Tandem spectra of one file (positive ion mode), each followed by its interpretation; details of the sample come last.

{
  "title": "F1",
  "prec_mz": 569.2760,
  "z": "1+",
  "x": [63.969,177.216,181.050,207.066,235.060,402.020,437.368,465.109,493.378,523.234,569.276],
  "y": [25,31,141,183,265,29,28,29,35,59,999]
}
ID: Formula candidates: C32H41O9+ (60% of fragment height). Precursor loses C2H6O to 523.234. Retention 5.6 min.

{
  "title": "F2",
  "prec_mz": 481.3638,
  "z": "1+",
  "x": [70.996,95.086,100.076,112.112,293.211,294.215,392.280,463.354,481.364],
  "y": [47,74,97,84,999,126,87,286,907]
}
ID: Tentative composition C27H49N2O5+. A better scan would help confirm this. Estimated probability 0.72. Retention 4.4 min.

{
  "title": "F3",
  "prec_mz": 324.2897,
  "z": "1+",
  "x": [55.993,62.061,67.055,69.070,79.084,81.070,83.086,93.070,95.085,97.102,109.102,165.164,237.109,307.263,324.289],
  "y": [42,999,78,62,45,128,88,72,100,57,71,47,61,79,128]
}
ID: Tentatively the lipid NAE 18:2 (C20H37NO2, [M+H]+). Estimated probability 0.63. Retention 6.9 min.

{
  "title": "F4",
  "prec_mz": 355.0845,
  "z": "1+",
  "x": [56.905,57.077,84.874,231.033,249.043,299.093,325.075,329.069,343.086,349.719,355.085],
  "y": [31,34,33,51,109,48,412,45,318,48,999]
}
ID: Formula candidates: C16H19O7S+ (67% of fragment height). Top candidate: [M+H]+ of C16H18O7S. Under C16H19O7S+: fragment formulas: 325.075 C15H17O6S+, 249.043 C9H13O6S+, 231.033 C9H11O5S+. Precursor loses CH2O to 325.075. Retention 3.2 min.

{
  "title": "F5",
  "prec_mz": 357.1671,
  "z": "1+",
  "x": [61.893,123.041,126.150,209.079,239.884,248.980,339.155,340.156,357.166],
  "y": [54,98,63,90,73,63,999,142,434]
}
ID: Tentative composition C19H26NaO5+. This ion alone may not settle the call. Retention 5.0 min.

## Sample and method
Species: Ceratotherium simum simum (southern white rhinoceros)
MS platform: Q Exactive
Material: feces
Health: healthy
Sex: female
Method: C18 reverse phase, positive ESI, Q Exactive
Extract: methanol-water (1:1)
Project: SD Zoo - Rhino fecal samples 2019
Repository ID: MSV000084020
